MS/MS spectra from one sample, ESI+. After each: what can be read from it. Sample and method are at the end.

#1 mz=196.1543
strong (>30%): 89.060 [C4H9O2+ (loss of C4H13NO2)] 121.065 137.071 151.097 [C6H15O4+ (loss of C2H7N)]
medium (5-30%): 94.065 [C6H8N+ (loss of C2H14O4)] 133.086 [C6H13O3+ (loss of C2H9NO)] 136.050 150.091 151.087 152.070 168.077 178.086 179.082 179.119
Assignment: Tentative composition C8H22NO4+. Another ion of the same compound would help confirm this. Confidence 0.80. tR 22 s.

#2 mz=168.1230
strong (>30%): 89.060 [C4H9O2+ (loss of C2H9NO2)] 151.097 [C6H15O4+ (loss of NH3)]
medium (5-30%): 133.086 [C6H13O3+ (loss of H2O + NH3)]
weak (<5%): 107.070 [C4H11O3+ (loss of C2H7NO)]
Assignment: Likely Triethylene glycol, OCCOCCOCCO (C6H14O4, [M+NH4]+). Confidence 0.81. tR 24 s.
Ranked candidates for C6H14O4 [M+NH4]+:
  Triethylene glycol, OCCOCCOCCO, p=0.81
  none of these, p=0.19

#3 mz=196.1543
strong (>30%): 89.060 [C4H9O2+ (loss of C4H13NO2)] 90.063
medium (5-30%): 77.060 [C3H9O2+ (loss of C5H13NO2)] 115.075 [C6H11O2+ (loss of C2H11NO2)] 121.065 133.086 [C6H13O3+ (loss of C2H9NO)] 134.089 151.097 [C6H15O4+ (loss of C2H7N)] 152.070 173.012 178.085 179.118 191.023
weak (<5%): 108.074
Assignment: Tentative composition C8H22NO4+. Confidence 0.69. tR 28 s.
Ranked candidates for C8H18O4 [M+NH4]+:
  2-[2-(2-Ethoxyethoxy)ethoxy]ethanol, CCOCCOCCOCCO, p=0.34
  none of these, p=0.66

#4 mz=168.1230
strong (>30%): 89.060 [C4H9O2+ (loss of C2H9NO2)] 151.096 [C6H15O4+ (loss of NH3)]
medium (5-30%): 133.086 [C6H13O3+ (loss of H2O + NH3)]
weak (<5%): 107.070 [C4H11O3+ (loss of C2H7NO)] 120.081
Assignment: Likely Triethylene glycol, OCCOCCOCCO (C6H14O4, [M+NH4]+). Confidence 0.81. tR 30 s.
Ranked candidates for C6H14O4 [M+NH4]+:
  Triethylene glycol, OCCOCCOCCO, p=0.81
  none of these, p=0.19

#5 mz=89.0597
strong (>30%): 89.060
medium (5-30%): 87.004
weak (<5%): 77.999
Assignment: Tentative composition C4H9O2+. This scan alone may not settle the call. tR 31 s.

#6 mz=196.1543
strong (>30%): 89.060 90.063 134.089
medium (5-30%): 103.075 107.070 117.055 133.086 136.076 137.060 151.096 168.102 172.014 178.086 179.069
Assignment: Tentative composition C8H22NO4+. Some main peaks are unassigned, so the spectrum may be mixed. tR 35 s.

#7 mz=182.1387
strong (>30%): 103.075 [C5H11O2+ (loss of C2H9NO2)] 165.112 [C7H17O4+ (loss of NH3)]
medium (5-30%): 89.060 [C4H9O2+ (loss of C3H11NO2)] 133.086 [C6H13O3+ (loss of CH7NO)]
Assignment: Likely Triethylene glycol monomethyl ether, COCCOCCOCCO (C7H16O4, [M+NH4]+). Confidence 0.80. tR 35 s.
Ranked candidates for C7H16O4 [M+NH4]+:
  Triethylene glycol monomethyl ether, COCCOCCOCCO, p=0.80
  none of these, p=0.20

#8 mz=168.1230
strong (>30%): 89.060 [C4H9O2+ (loss of C2H9NO2)] 151.096 [C6H15O4+ (loss of NH3)]
medium (5-30%): 107.070 [C4H11O3+ (loss of C2H7NO)] 133.086 [C6H13O3+ (loss of H2O + NH3)]
weak (<5%): 150.091
Assignment: Likely Triethylene glycol, OCCOCCOCCO (C6H14O4, [M+NH4]+). Confidence 0.81. tR 37 s.
Ranked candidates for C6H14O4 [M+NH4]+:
  Triethylene glycol, OCCOCCOCCO, p=0.81
  none of these, p=0.19

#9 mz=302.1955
strong (>30%): 102.091 [C5H12NO+] 302.196 [C15H28NO5+ precursor]
medium (5-30%): 81.070 [C6H9+] 123.117 [C9H15+ (loss of C6H13NO5)] 132.065 [C5H10NO3+ (loss of C10H18O2)] 143.118
weak (<5%): 84.081 [C5H10N+] 86.060 86.096 121.065 128.107 [C7H14NO+ (loss of C8H14O4)] 222.062
Assignment: Tentatively CC1(C)CC(OC(=O)CCC(=O)O)CC(C)(C)N1CCO (C15H27NO5, [M+H]+). Confidence 0.56. tR 39 s.
Ranked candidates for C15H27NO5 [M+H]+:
  CC1(C)CC(OC(=O)CCC(=O)O)CC(C)(C)N1CCO, p=0.56
  CC1(C)CC(O)CC(C)(C)N1CCOC(=O)CCC(=O)O, p=0.07
  CCON1C(C)(C)CC(OC(=O)CCC(=O)O)CC1(C)C, p=0.03
  none of these, p=0.34

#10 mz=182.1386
strong (>30%): 103.075 [C5H11O2+ (loss of C2H9NO2)] 165.112 [C7H17O4+ (loss of NH3)]
medium (5-30%): 89.060 [C4H9O2+ (loss of C3H11NO2)] 133.086 [C6H13O3+ (loss of CH7NO)]
weak (<5%): 77.060
Assignment: Likely Triethylene glycol monomethyl ether, COCCOCCOCCO (C7H16O4, [M+NH4]+). Confidence 0.80. tR 41 s.
Ranked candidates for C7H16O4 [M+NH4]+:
  Triethylene glycol monomethyl ether, COCCOCCOCCO, p=0.80
  none of these, p=0.20

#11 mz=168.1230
strong (>30%): 89.060 [C4H9O2+ (loss of C2H9NO2)] 151.097 [C6H15O4+ (loss of NH3)]
medium (5-30%): 107.070 [C4H11O3+ (loss of C2H7NO)] 133.086 [C6H13O3+ (loss of H2O + NH3)]
Assignment: Likely Triethylene glycol, OCCOCCOCCO (C6H14O4, [M+NH4]+). Confidence 0.81. tR 44 s.
Ranked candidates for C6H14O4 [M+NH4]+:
  Triethylene glycol, OCCOCCOCCO, p=0.81
  none of these, p=0.19

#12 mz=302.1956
strong (>30%): 102.091 [C5H12NO+] 302.196 [C15H28NO5+ precursor]
medium (5-30%): 81.070 [C6H9+] 86.060 [C4H8NO+] 123.117 [C9H15+ (loss of C6H13NO5)]
weak (<5%): 84.081 [C5H10N+] 86.096 128.107 132.065 143.081 171.076
Assignment: Tentatively CC1(C)CC(OC(=O)CCC(=O)O)CC(C)(C)N1CCO (C15H27NO5, [M+H]+). Confidence 0.56. tR 45 s.
Ranked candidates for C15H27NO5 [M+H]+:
  CC1(C)CC(OC(=O)CCC(=O)O)CC(C)(C)N1CCO, p=0.56
  CC1(C)CC(O)CC(C)(C)N1CCOC(=O)CCC(=O)O, p=0.07
  CCON1C(C)(C)CC(OC(=O)CCC(=O)O)CC1(C)C, p=0.03
  none of these, p=0.34

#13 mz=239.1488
strong (>30%): 89.060 [C4H9O2+ (loss of C6H14O4)] 133.086 [C6H13O3+ (loss of C4H10O3)]
medium (5-30%): 89.023 [C3H5O3+ (loss of C7H18O3)] 239.150 [C10H23O6+ precursor]
weak (<5%): 107.070 151.096 [C6H15O4+ (loss of C4H8O2)] 177.112 195.123
Assignment: Likely pentaethylene glycol, OCCOCCOCCOCCOCCO (C10H22O6, [M+H]+). Confidence 0.89. tR 45 s.
Ranked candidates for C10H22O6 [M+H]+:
  pentaethylene glycol, OCCOCCOCCOCCOCCO, p=0.89
  none of these, p=0.11

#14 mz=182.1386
strong (>30%): 103.075 [C5H11O2+ (loss of C2H9NO2)] 165.112 [C7H17O4+ (loss of NH3)]
medium (5-30%): 89.060 [C4H9O2+ (loss of C3H11NO2)] 133.086 [C6H13O3+ (loss of CH7NO)]
weak (<5%): 77.060
Assignment: Likely Triethylene glycol monomethyl ether, COCCOCCOCCO (C7H16O4, [M+NH4]+). Confidence 0.80. tR 47 s.
Ranked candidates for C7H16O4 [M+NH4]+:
  Triethylene glycol monomethyl ether, COCCOCCOCCO, p=0.80
  none of these, p=0.20

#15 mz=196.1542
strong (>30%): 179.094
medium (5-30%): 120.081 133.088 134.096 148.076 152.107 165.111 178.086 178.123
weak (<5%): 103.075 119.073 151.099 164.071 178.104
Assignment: Tentative composition C8H22NO4+. The call may need more than this one scan. Some main peaks are unassigned, so the spectrum may be mixed. tR 48 s.

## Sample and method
Source: Homo sapiens
Acquired on: Q Exactive
Preparation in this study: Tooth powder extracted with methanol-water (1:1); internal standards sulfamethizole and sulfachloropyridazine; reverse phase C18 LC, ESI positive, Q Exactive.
Material: tooth powder
Extract: methanol-water (1:1)
Clinical group: no disease reported
Method: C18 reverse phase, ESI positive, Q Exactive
Dataset: phase2 1000 teeth
